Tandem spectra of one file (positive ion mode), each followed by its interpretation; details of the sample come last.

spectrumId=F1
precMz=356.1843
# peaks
185.0757,49
184.0732,999 <C5H15NO4P+>
173.1169,114 <C9H17O3+>
124.9990,122 <C2H6O4P+>
104.1073,202 <C5H14NO+>
86.0988,49
Result: Probably LPC 6:0, C14H30NO7P, as [M+H]+. (p = 0.75). Observed at 3.4 min.

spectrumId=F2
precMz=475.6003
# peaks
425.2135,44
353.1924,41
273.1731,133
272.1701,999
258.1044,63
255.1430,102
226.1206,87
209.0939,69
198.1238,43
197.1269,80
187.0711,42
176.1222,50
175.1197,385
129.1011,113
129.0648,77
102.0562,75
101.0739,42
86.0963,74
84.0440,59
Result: Fragments with one fitting formula: 86.0963 C5H12N+, 84.0440 C4H6NO+. Observed at 3.4 min.

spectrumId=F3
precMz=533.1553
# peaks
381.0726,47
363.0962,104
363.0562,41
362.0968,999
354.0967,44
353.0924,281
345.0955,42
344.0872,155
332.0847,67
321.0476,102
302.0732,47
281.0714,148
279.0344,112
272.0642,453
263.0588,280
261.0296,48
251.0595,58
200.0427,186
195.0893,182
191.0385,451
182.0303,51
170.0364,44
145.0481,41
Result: Neutral losses: C6H12O6 to 353.0924. Tentative formulas, best first: C20H29N4O11S+ (100% of fragment height). Observed at 0.5 min.

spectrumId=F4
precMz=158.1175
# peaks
158.1177,999 <C8H16NO2+ (precursor)>
142.0858,14 <C7H12NO2+ loss of CH4>
140.1069,48 <C8H14NO+ loss of H2O>
112.1114,77 <C7H14N+ loss of CH2O2>
102.0554,68 <C4H8NO2+ loss of C4H8>
98.0976,101
95.0491,20 <C6H7O+ loss of C2H9NO>
Result: Likely formula C8H15NO2 ([M+H]+, ion C8H16NO2+). (p = 0.79). Observed at 0.4 min.

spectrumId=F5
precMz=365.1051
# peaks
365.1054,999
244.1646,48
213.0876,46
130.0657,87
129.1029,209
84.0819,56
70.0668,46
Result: Fragments with one fitting formula: 130.0657 C9H8N+, 129.1029 C6H13N2O+. Commonly read as 130.0657 (indole methylene), though other structures fit. Observed at 3.1 min.

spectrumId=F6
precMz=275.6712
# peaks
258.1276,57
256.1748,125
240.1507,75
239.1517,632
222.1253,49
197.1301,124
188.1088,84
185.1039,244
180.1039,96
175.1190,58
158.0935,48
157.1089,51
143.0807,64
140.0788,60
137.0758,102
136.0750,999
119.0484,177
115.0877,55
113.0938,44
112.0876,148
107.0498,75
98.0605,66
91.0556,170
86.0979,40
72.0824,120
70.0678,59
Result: No annotation. Observed at 3.2 min.

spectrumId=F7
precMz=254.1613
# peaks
254.1590,96 <C11H20N5O2+ (precursor)>
196.1179,77
195.1124,999 <C10H15N2O2+ loss of CH5N3>
167.1181,277 <C9H15N2O+ loss of C2H5N3O>
125.0709,161 <C6H9N2O+>
Result: Tentatively Verpacamide A, NC(N)=NCCCC1NC(=O)C2CCCN2C1=O or a related isomer (C11H19N5O2, [M+H]+). (p = 0.68). Observed at 0.4 min.
Structure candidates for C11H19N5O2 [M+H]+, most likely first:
Verpacamide A, NC(N)=NCCCC1NC(=O)C2CCCN2C1=O (0.68)
not listed (0.32)

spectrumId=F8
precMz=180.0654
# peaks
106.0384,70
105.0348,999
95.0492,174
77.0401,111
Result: Ion formula probably C9H10NO3+. The call may need more than this one scan. Observed at 1.4 min.

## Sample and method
Source given for the study: food metagenome
Mass spectrometer: maXis
Study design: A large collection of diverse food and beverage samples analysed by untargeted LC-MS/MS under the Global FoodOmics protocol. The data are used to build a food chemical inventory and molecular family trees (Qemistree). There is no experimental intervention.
Preparation in this study: Food samples extracted following Global FoodOmics protocol; analysed by untargeted LC-MS/MS on a maXis qTOF instrument; injection volume and dilution vary.
Sample metadata: material: goat milk; method: dilution 1x
Data set: GFOP - subsets - Qemistree
